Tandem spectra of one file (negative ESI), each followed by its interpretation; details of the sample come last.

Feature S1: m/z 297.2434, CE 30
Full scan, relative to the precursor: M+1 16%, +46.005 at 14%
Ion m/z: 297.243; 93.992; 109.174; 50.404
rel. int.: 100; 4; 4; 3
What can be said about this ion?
Best ion formula, uncertain: C18H33O3-. A better scan would help confirm this. Elutes at 104 s.

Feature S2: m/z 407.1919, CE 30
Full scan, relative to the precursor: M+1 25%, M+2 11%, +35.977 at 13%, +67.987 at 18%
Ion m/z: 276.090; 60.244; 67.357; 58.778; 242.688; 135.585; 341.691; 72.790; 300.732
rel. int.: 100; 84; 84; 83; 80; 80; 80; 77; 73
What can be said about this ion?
Best ion formula, uncertain: C18H31O10-. A better scan would help confirm this. Much of the strong signal is not assigned to this ion. Elutes at 106 s.

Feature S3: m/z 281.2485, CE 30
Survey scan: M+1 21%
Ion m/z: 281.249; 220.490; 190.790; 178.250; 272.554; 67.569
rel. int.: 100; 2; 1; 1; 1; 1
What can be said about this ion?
Ion formula C18H33O2-; adduct and structure open. A better scan would help confirm this. Elutes at 84 s.

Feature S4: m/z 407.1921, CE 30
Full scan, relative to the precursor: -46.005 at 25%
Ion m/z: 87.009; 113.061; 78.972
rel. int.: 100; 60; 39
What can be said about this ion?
Best ion formula, uncertain: C18H31O10-. Elutes at 69 s.

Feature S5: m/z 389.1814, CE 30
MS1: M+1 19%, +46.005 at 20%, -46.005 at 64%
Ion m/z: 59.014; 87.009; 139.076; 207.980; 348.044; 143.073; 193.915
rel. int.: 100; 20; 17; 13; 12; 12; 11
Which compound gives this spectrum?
Main product ions: 139.076 C8H11O2-, 87.009 C3H3O3-, 59.014 C2H3O2-. Best ion formula, uncertain: C18H29O9-. Elutes at 103 s.

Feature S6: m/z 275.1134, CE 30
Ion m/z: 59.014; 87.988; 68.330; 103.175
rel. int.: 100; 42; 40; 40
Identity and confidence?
Ion formula C12H19O7-; adduct and structure open. A better scan would help confirm this. The spectrum may be mixed. Elutes at 84 s.

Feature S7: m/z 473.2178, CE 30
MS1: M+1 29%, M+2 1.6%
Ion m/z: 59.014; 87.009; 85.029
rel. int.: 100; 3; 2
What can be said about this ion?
Best ion formula, uncertain: C26H33O8-. A better scan would help confirm this. Elutes at 84 s.

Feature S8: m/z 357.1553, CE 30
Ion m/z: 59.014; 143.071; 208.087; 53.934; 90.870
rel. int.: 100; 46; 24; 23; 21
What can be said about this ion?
Ion formula C17H25O8-; adduct and structure open. A better scan would help confirm this. The spectrum may be mixed. Elutes at 97 s.

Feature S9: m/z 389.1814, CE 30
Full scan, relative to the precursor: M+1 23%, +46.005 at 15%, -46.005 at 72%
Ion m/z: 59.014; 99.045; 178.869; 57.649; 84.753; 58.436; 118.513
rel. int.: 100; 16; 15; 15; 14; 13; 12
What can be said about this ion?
Ion formula C18H29O9-; adduct and structure open. Elutes at 85 s.

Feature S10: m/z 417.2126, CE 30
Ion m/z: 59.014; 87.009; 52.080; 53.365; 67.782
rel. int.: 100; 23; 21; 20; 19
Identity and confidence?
Assigned ions: 87.009 C3H3O3-, 59.014 C2H3O2-. Best ion formula, uncertain: C20H33O9-. The spectrum may be mixed. Elutes at 89 s.

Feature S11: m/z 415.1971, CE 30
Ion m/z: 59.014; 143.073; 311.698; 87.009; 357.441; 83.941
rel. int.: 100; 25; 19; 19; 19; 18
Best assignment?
Best ion formula, uncertain: C20H31O9-. A better scan would help confirm this. The spectrum may be mixed. Elutes at 99 s.

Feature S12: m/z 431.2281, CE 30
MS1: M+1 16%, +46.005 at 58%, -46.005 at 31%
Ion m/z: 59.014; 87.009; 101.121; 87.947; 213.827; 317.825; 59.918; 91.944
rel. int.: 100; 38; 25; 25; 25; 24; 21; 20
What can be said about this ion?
Ion formula C21H35O9-; adduct and structure open. A better scan would help confirm this. Much of the strong signal is not assigned to this ion. Elutes at 101 s.

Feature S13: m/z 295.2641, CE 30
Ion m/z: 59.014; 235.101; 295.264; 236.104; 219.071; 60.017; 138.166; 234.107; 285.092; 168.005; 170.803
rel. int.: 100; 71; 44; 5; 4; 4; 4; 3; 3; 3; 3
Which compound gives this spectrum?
Best ion formula, uncertain: C19H35O2-. A better scan would help confirm this. The spectrum may be mixed. Elutes at 82 s.

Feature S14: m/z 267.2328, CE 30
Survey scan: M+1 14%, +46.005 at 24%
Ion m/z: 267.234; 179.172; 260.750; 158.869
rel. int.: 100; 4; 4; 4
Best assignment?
Ion formula C17H31O2-; adduct and structure open. A better scan would help confirm this. Elutes at 83 s.

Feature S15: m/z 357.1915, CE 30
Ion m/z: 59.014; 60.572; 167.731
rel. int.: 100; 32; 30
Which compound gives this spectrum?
Ion formula C18H29O7-; adduct and structure open. A better scan would help confirm this. The spectrum may be mixed. Elutes at 89 s.

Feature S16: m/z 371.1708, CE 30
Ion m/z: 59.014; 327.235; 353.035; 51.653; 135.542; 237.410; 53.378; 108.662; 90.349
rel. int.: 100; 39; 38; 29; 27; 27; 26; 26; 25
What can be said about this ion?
Best ion formula, uncertain: C18H27O8-. Much of the strong signal is not assigned to this ion. The spectrum may be mixed. Elutes at 103 s.

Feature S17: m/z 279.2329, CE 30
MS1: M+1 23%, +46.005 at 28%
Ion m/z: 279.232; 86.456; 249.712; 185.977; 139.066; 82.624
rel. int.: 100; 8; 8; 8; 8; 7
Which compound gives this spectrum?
Ion formula C18H31O2-; adduct and structure open. A better scan would help confirm this. Elutes at 88 s.

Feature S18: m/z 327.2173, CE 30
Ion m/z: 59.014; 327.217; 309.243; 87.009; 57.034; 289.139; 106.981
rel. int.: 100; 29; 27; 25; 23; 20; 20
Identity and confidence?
Ion formula C18H31O5-; adduct and structure open. A better scan would help confirm this. The spectrum may be mixed. Elutes at 75 s.

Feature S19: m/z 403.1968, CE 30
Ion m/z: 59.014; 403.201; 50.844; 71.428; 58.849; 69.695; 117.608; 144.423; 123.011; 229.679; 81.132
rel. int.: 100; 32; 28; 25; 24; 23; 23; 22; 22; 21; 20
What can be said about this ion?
Ion formula C19H31O9-; adduct and structure open. A better scan would help confirm this. Much of the strong signal is not assigned to this ion. The spectrum may be mixed. Elutes at 78 s.

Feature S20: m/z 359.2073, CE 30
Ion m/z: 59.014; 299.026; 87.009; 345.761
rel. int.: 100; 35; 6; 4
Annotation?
Best ion formula, uncertain: C18H31O7-. The spectrum may be mixed. Elutes at 83 s.

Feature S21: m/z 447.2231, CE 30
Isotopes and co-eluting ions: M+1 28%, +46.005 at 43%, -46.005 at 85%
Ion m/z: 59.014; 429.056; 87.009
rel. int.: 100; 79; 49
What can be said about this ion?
Best ion formula, uncertain: C21H35O10-. Elutes at 106 s.

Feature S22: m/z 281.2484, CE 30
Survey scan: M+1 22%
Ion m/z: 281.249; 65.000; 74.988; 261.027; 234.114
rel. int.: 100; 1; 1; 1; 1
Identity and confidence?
Ion formula C18H33O2-; adduct and structure open. A better scan would help confirm this. Elutes at 72 s.

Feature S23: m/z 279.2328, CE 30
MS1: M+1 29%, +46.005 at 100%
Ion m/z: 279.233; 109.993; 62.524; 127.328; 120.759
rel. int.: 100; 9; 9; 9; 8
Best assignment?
Best ion formula, uncertain: C18H31O2-. A better scan would help confirm this. Elutes at 76 s.

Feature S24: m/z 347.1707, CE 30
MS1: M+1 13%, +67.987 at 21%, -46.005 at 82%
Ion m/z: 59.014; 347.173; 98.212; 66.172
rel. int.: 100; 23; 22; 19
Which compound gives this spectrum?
Best ion formula, uncertain: C16H27O8-. A better scan would help confirm this. Elutes at 78 s.

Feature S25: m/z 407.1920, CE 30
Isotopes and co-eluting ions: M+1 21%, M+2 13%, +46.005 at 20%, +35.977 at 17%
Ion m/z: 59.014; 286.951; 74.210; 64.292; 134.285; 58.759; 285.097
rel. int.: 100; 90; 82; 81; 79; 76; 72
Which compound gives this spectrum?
Best ion formula, uncertain: C18H31O10-. A better scan would help confirm this. Much of the strong signal is not assigned to this ion. Elutes at 100 s.

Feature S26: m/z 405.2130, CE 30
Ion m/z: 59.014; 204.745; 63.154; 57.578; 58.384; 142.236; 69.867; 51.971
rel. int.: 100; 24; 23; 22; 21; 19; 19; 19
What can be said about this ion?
Best ion formula, uncertain: C19H33O9-. A better scan would help confirm this. Much of the strong signal is not assigned to this ion. The spectrum may be mixed. Elutes at 79 s.

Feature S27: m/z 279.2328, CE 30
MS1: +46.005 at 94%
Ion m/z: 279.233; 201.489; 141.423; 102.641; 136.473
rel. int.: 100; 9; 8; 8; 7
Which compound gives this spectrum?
Best ion formula, uncertain: C18H31O2-. A better scan would help confirm this. Elutes at 70 s.

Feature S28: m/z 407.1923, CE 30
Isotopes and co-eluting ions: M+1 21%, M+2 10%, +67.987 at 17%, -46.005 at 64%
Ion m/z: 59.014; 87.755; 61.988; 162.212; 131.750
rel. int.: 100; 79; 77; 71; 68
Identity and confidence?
Ion formula C18H31O10-; adduct and structure open. A better scan would help confirm this. Much of the strong signal is not assigned to this ion. Elutes at 82 s.

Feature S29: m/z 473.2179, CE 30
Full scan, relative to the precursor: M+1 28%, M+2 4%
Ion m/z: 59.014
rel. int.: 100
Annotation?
Best ion formula, uncertain: C26H33O8-. A better scan would help confirm this. Elutes at 77 s.

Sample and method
Source: Caenorhabditis elegans
Acquired on: Thermo Orbitrap ID-X Tribrid
Method: negative mode lipidomics, C18
Medium: NGM plates with OP50, 51 mM NaCl
Material: whole worms (day 1 adults)
Time: day 1 adult
Genotype: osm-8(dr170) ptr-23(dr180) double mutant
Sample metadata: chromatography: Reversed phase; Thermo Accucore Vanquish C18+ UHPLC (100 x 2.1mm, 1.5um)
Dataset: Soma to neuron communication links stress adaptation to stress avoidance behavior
